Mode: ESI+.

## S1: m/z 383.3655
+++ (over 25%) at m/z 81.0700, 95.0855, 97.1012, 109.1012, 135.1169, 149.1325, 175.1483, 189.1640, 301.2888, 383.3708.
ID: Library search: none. Ranked ion formulas (unconfirmed): C28H47+, score 0.27. By mass alone: 109.1012 C8H13+, 97.1012 C7H13+, 95.0855 C7H11+. It comes off at 461 s.

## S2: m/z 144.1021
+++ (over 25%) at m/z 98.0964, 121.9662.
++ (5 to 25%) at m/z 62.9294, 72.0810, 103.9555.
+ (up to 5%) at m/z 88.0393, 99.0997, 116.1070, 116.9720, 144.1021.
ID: Best ion formula, uncertain: C7H14NO2+. Some main peaks are unassigned, so the spectrum may be mixed. It comes off at 444 s.

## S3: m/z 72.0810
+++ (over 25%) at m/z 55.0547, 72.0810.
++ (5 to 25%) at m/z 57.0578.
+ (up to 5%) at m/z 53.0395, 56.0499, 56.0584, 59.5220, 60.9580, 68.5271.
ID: The ion is C4H10N+. Confidence 1.00. It comes off at 540 s.

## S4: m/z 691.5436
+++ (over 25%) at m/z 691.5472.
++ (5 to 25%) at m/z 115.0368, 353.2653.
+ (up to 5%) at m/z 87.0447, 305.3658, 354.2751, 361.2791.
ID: Best ion formula, uncertain: C40H76NaO7+. Confidence 0.82. It comes off at 443 s.

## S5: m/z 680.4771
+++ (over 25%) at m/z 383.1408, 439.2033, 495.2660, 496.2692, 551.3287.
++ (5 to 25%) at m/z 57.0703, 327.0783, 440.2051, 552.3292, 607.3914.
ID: [M+NH4]+ of C42H63O4P, probably Tris(2,4-di-tert-butylphenyl)phosphate, CC(C)(C)c1ccc(OP(=O)(Oc2ccc(C(C)(C)C)cc2C(C)(C)C)Oc2ccc(C(C)(C)C)cc2C(C)(C)C)c(C(C)(C)C)c1. Likely class: Organic phosphoric acids and derivatives. Confidence 0.84. It comes off at 460 s.
Possible structures for C42H63O4P [M+NH4]+ (probability): Tris(2,4-di-tert-butylphenyl)phosphate, CC(C)(C)c1ccc(OP(=O)(Oc2ccc(C(C)(C)C)cc2C(C)(C)C)Oc2ccc(C(C)(C)C)cc2C(C)(C)C)c(C(C)(C)C)c1 84% | something else 16%

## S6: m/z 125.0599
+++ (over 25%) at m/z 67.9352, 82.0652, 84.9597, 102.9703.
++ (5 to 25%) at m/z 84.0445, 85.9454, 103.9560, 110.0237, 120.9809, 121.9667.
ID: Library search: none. Formula: undetermined. By mass alone: 84.0445 C4H6NO+. Often a marker: 84.0445 (glutamate or glutamine fragment); isomers are possible. It comes off at 493 s.

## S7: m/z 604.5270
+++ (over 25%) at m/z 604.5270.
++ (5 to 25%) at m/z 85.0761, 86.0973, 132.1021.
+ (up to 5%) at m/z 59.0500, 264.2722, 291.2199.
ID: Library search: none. Formula: undetermined. By mass alone: 86.0973 C5H12N+, 85.0761 C4H9N2+, 59.0500 C3H7O+. Often a marker: 86.0973 (leucine or isoleucine immonium); isomers are possible. It comes off at 439 s.

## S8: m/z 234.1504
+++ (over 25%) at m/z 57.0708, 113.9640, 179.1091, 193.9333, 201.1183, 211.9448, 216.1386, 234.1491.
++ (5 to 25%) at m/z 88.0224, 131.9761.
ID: Best ion formula, uncertain: C14H20NO2+. This scan alone may not settle the call. Some main peaks are unassigned, so the spectrum may be mixed. It comes off at 505 s.

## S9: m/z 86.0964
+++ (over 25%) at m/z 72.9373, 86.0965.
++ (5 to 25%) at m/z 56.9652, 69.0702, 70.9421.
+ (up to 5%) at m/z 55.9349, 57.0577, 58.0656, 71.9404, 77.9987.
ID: Best ion formula, uncertain: C5H12N+. May be an in-source fragment. Some main peaks are unassigned, so the spectrum may be mixed. It comes off at 493 s.

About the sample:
Organism or sample type: Mus musculus
Acquired on: Q-Exactive
Preparation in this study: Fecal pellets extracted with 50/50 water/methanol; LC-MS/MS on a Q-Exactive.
Sample metadata: dose: 6 weeks; cage: 5; treatment: intermittent hypoxia (IHH); medium: high-fat diet; extract: 50/50 water/methanol; genotype: LDLR knockout; material: feces; time: collection 3; latitude and longitude as deposited: 32.84 N, 117.26 W; setting: In chamber
Title: Mouse Fecal Metabolites
Accession: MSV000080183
